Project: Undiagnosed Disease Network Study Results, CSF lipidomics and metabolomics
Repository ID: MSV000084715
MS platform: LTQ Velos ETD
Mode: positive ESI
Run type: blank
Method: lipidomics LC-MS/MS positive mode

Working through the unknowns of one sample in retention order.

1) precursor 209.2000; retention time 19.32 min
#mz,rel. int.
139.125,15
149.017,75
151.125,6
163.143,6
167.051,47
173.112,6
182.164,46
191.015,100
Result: Ion formula probably C13H25N2+. A better scan would help confirm this. Much of the strong signal is not assigned to this ion.

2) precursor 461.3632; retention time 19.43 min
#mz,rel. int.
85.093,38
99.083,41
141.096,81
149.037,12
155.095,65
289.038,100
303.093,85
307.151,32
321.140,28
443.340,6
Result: Ion formula C29H49O4+; adduct and structure open. A better scan would help confirm this. Much of the strong signal is not assigned to this ion.

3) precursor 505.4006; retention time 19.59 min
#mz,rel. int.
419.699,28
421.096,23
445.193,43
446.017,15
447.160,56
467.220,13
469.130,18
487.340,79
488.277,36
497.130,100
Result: Ion formula probably C30H53N2O4+. A better scan would help confirm this. Much of the strong signal is not assigned to this ion.

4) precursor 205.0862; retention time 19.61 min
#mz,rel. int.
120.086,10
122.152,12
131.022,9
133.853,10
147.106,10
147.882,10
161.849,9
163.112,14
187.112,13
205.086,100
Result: Ion formula probably C12H13O3+. A better scan would help confirm this.

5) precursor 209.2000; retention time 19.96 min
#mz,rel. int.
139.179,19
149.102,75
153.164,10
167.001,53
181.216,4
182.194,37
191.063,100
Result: Ion formula probably C13H25N2+. A better scan would help confirm this. Much of the strong signal is not assigned to this ion.

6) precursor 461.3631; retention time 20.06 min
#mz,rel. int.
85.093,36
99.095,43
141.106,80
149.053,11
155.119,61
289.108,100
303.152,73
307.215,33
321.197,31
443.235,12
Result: Ion formula probably C29H49O4+. A better scan would help confirm this. Much of the strong signal is not assigned to this ion.

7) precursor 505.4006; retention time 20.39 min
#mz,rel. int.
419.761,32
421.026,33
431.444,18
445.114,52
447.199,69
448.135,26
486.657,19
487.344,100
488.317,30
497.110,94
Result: Ion formula probably C30H53N2O4+. A better scan would help confirm this. Much of the strong signal is not assigned to this ion.

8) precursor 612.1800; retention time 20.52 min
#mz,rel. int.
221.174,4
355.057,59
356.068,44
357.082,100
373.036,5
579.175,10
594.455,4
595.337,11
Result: Likely siloxane background ion. A better scan would help confirm this. Confidence 0.93.

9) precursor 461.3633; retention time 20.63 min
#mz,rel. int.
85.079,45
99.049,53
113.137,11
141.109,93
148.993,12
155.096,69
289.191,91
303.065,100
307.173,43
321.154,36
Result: Ion formula C29H49O4+; adduct and structure open. A better scan would help confirm this. Much of the strong signal is not assigned to this ion.

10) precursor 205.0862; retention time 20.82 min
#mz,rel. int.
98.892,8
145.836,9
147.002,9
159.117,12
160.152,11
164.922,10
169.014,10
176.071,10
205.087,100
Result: Ion formula probably C12H13O3+. A better scan would help confirm this.

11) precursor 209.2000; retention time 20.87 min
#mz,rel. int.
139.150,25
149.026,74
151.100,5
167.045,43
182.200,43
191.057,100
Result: Ion formula probably C13H25N2+. A better scan would help confirm this. Much of the strong signal is not assigned to this ion.

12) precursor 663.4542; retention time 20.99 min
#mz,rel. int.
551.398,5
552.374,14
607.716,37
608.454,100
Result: Ion formula C42H64O4P+; adduct and structure open. A better scan would help confirm this. Much of the strong signal is not assigned to this ion.

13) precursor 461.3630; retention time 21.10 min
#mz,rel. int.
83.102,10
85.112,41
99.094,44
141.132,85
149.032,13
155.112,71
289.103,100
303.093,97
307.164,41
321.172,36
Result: Ion formula probably C29H49O4+. A better scan would help confirm this. Much of the strong signal is not assigned to this ion.

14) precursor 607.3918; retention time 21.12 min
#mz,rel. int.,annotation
439.204,30,C26H32O4P+ loss of C12H24
495.267,100,C30H40O4P+ loss of C8H16
551.329,21,C34H48O4P+ loss of C4H8
Result: Likely formula C38H55O4P ([M+H]+, ion C38H56O4P+). Confidence 0.88.
Ranked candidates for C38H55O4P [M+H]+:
- CC(C)(C)c1ccc(OP(=O)(Oc2ccc(C(C)(C)C)cc2C(C)(C)C)Oc2ccc(C(C)(C)C)cc2C(C)(C)C)cc1 (in silico): 0.16
- (2-tert-butylphenyl) bis(2,4-ditert-butylphenyl) phosphate, CC(C)(C)c1ccc(OP(=O)(Oc2ccccc2C(C)(C)C)Oc2ccc(C(C)(C)C)cc2C(C)(C)C)c(C(C)(C)C)c1: 0.04
- something else: 0.80

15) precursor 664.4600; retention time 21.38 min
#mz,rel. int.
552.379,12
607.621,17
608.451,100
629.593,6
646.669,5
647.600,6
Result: Ion formula probably C42H64O4P+. What was isolated is the M+1 isotope of that ion.

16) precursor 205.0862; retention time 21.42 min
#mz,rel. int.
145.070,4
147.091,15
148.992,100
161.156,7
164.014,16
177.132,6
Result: Ion formula probably C12H13O3+. A better scan would help confirm this. Much of the strong signal is not assigned to this ion.

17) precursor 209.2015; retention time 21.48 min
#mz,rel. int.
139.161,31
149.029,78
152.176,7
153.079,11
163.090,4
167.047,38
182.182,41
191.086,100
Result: Ion formula C13H25N2+; adduct and structure open. A better scan would help confirm this. Much of the strong signal is not assigned to this ion.

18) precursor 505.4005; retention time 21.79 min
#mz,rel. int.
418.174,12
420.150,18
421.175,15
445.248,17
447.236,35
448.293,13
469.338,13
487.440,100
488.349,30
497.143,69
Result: Ion formula probably C30H53N2O4+. A better scan would help confirm this. Much of the strong signal is not assigned to this ion.

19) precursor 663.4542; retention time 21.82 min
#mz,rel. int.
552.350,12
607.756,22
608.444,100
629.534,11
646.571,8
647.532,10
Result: Ion formula C42H64O4P+; adduct and structure open. A better scan would help confirm this. Much of the strong signal is not assigned to this ion.

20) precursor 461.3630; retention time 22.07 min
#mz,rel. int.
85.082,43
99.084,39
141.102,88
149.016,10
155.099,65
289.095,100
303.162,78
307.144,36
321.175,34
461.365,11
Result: Ion formula probably C29H49O4+. A better scan would help confirm this. Much of the strong signal is not assigned to this ion.

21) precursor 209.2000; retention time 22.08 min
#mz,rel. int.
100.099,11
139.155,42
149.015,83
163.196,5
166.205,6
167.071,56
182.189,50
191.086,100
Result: Ion formula probably C13H25N2+. A better scan would help confirm this. Much of the strong signal is not assigned to this ion.

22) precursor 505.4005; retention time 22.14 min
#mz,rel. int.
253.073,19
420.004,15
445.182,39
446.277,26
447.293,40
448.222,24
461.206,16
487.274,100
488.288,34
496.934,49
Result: Ion formula probably C30H53N2O4+. A better scan would help confirm this. Much of the strong signal is not assigned to this ion.

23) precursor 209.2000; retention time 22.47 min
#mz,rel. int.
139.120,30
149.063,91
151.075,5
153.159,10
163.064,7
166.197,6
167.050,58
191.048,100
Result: Ion formula C13H25N2+; adduct and structure open. A better scan would help confirm this. Much of the strong signal is not assigned to this ion.

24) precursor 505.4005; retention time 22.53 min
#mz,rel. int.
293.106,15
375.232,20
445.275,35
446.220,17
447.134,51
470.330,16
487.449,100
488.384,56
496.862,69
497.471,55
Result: Ion formula probably C30H53N2O4+. A better scan would help confirm this.

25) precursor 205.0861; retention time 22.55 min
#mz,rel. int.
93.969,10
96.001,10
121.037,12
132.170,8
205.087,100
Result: Ion formula probably C12H13O3+. A better scan would help confirm this.

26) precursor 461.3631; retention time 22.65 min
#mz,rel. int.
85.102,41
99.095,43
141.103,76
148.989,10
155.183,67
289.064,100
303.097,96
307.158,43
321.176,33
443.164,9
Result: Ion formula C29H49O4+; adduct and structure open. A better scan would help confirm this. Much of the strong signal is not assigned to this ion.

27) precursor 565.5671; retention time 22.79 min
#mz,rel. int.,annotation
281.319,89,C20H41+
282.263,19,
299.301,27,
309.333,100,
310.301,16,
327.341,31,C20H43N2O+
547.562,22,C36H71N2O+ loss of H2O
Result: Ion formula C36H73N2O2+; adduct and structure open. A better scan would help confirm this. Confidence 0.98.

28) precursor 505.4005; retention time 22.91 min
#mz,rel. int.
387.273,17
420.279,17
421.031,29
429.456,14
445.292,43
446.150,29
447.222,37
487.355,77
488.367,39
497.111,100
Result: Ion formula probably C30H53N2O4+. A better scan would help confirm this. Much of the strong signal is not assigned to this ion.

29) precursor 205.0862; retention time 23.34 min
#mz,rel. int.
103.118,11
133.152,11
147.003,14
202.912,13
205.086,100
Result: Ion formula probably C12H13O3+. A better scan would help confirm this.

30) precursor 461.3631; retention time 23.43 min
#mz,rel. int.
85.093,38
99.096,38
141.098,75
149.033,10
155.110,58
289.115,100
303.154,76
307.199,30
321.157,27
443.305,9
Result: Ion formula C29H49O4+; adduct and structure open. A better scan would help confirm this. Much of the strong signal is not assigned to this ion.

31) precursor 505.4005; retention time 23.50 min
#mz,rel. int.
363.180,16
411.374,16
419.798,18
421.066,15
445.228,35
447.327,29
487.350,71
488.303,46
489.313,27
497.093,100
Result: Ion formula probably C30H53N2O4+. A better scan would help confirm this.

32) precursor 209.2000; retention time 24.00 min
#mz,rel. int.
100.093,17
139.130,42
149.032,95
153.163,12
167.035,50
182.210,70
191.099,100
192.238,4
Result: Ion formula probably C13H25N2+. A better scan would help confirm this. Much of the strong signal is not assigned to this ion.

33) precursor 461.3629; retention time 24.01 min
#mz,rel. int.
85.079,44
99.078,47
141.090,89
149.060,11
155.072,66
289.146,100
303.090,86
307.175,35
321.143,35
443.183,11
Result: Ion formula probably C29H49O4+. A better scan would help confirm this. Much of the strong signal is not assigned to this ion.

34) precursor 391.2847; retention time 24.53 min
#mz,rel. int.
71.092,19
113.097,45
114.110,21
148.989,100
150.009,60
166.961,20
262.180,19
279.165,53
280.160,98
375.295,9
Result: Ion formula probably C24H39O4+. A better scan would help confirm this. Much of the strong signal is not assigned to this ion.
